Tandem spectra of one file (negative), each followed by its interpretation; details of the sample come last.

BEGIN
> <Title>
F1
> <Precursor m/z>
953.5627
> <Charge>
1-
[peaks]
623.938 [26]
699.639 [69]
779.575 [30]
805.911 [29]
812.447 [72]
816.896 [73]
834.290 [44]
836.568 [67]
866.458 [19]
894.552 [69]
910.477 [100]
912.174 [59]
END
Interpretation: Tentative composition C46H87N2O14P2-. Another ion of the same compound would help confirm this. Much of the strong signal is not assigned to this ion. Retention 4704 s. Collision energy 35.

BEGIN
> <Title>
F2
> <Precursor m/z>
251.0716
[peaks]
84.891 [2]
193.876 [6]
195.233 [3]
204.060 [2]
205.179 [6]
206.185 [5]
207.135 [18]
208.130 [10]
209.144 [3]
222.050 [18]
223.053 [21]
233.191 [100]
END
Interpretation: Tentative composition C16H11O3-. A better scan would help confirm this. Retention 4689 s. Collision energy 35.

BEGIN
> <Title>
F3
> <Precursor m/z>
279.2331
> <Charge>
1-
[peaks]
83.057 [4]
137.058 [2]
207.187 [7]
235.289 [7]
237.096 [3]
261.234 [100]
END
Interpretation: Tentative composition C18H31O2-. A better scan would help confirm this. Much of the strong signal is not assigned to this ion. Retention 4695 s. Collision energy 35.

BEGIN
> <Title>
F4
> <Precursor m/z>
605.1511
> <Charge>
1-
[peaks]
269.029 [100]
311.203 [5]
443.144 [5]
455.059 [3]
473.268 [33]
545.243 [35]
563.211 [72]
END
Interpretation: Ion formula C28H29O15-; adduct and structure open. A better scan would help confirm this. Much of the strong signal is not assigned to this ion. Retention 4681 s. Collision energy 35.

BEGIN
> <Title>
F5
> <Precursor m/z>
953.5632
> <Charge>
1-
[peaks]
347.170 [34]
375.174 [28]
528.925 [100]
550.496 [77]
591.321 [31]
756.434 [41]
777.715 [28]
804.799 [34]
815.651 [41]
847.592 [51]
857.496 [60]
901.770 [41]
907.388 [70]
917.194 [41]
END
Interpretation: Tentative composition C46H87N2O14P2-. Another ion of the same compound would help confirm this. Much of the strong signal is not assigned to this ion. Retention 4702 s. Collision energy 35.

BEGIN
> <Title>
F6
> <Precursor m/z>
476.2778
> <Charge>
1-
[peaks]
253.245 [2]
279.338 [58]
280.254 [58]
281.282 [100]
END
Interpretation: Ion formula C23H43NO7P-; adduct and structure open. A better scan would help confirm this. Much of the strong signal is not assigned to this ion. Retention 4704 s. Collision energy 35.

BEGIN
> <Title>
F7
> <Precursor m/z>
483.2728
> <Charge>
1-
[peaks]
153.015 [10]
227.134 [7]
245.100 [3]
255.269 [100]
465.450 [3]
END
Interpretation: Tentative composition C22H44O9P-. A better scan would help confirm this. Retention 4700 s. Collision energy 35.
Assigned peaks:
- 255.269: C17H35O-

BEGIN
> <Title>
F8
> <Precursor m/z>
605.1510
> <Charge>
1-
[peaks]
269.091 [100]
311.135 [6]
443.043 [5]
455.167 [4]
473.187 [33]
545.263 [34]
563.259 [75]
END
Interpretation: Ion formula C28H29O15-; adduct and structure open. A better scan would help confirm this. Much of the strong signal is not assigned to this ion. Retention 4706 s. Collision energy 35.

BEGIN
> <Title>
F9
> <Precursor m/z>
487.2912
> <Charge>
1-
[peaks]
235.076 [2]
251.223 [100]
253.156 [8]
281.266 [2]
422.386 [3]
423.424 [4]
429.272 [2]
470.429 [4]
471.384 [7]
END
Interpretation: Tentative composition C25H43O9-. A better scan would help confirm this. Much of the strong signal is not assigned to this ion. Retention 4686 s. Collision energy 35.

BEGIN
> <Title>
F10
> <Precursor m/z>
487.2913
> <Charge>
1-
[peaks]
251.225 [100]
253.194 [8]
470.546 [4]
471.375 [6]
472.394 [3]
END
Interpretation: Tentative composition C25H43O9-. Another ion of the same compound would help confirm this. Much of the strong signal is not assigned to this ion. Retention 4680 s. Collision energy 35.

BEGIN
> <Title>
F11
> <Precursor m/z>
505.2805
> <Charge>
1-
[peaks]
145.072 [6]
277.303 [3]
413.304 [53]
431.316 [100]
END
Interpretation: Ion formula C28H41O8-; adduct and structure open. A better scan would help confirm this. Much of the strong signal is not assigned to this ion. Retention 4688 s. Collision energy 35.

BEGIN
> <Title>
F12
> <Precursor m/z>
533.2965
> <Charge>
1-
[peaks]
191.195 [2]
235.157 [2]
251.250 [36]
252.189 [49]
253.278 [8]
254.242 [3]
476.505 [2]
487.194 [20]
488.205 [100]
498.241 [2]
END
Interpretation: Ion formula C26H45O11-; adduct and structure open. A better scan would help confirm this. Much of the strong signal is not assigned to this ion. Retention 4685 s. Collision energy 35.

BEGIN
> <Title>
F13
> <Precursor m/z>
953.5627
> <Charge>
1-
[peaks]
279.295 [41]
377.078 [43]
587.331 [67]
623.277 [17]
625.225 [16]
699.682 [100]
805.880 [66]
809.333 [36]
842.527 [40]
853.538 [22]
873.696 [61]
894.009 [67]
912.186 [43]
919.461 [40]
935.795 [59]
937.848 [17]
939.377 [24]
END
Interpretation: Tentative composition C46H87N2O14P2-. Another ion of the same compound would help confirm this. Much of the strong signal is not assigned to this ion. Retention 4703 s. Collision energy 35.

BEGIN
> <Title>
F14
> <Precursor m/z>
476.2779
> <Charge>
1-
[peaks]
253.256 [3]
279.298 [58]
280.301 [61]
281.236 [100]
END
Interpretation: Tentatively the lipid LPE 18:2 (C23H44NO7P, [M-H]-). Retention 4706 s. Collision energy 35.
Assigned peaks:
- 280.301: C19H38N-

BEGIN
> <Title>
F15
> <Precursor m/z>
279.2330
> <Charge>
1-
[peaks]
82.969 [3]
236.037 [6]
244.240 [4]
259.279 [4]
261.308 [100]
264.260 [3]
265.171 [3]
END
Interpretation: Tentative composition C18H31O2-. Much of the strong signal is not assigned to this ion. Retention 4704 s. Collision energy 35.

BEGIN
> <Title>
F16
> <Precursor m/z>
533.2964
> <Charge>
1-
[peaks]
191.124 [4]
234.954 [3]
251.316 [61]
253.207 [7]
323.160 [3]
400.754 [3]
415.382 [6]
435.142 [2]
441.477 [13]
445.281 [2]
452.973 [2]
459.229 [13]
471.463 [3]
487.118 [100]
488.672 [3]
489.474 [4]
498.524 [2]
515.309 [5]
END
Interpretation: Tentative composition C26H45O11-. Another ion of the same compound would help confirm this. Much of the strong signal is not assigned to this ion. Retention 4701 s. Collision energy 35.

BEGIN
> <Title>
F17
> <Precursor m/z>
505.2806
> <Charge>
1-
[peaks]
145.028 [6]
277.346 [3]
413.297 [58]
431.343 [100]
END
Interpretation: Ion formula C28H41O8-; adduct and structure open. A better scan would help confirm this. Much of the strong signal is not assigned to this ion. Retention 4686 s. Collision energy 35.

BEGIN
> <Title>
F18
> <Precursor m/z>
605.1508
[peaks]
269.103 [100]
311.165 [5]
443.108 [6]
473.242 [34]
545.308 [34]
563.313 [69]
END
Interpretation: Tentative composition C28H29O15-. A better scan would help confirm this. Much of the strong signal is not assigned to this ion. Retention 4703 s. Collision energy 35.

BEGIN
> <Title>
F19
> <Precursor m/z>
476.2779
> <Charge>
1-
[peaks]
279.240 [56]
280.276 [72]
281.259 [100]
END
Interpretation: Tentative composition C23H43NO7P-. A better scan would help confirm this. Retention 4701 s. Collision energy 35.

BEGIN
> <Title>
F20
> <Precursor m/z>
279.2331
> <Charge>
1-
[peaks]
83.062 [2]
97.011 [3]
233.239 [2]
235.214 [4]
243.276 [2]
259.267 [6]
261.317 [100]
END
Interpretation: Tentative composition C18H31O2-. A better scan would help confirm this. Much of the strong signal is not assigned to this ion. Retention 4698 s. Collision energy 35.

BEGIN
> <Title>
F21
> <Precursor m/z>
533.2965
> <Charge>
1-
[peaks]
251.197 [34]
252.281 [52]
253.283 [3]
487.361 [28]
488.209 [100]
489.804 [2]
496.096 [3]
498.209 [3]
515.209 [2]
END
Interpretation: Ion formula C26H45O11-; adduct and structure open. A better scan would help confirm this. Much of the strong signal is not assigned to this ion. Retention 4682 s. Collision energy 35.

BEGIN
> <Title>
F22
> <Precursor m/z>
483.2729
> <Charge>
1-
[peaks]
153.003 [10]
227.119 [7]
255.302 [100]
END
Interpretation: Tentative composition C22H44O9P-. A better scan would help confirm this. Much of the strong signal is not assigned to this ion. Retention 4698 s. Collision energy 35.

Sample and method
Listed for the study as a whole: Petroselinum crispum, blank sample
Mass spectrometer: LTQ-FT (Thermo Fisher Scientific)
Sample: cultivar: Paramount; organism: Petroselinum crispum; treatment: greenhouse grown, 34S labeled; tissue: shoot
Project: LC-MS analysis of parsley
